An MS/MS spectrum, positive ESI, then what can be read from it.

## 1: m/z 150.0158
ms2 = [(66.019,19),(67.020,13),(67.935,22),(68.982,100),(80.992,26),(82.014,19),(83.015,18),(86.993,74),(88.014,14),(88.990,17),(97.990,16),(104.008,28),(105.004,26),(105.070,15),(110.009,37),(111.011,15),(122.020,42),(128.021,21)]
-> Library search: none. No formula scored well. tR 1090 s.

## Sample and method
Instrument: maXis
Run type: blank
Title: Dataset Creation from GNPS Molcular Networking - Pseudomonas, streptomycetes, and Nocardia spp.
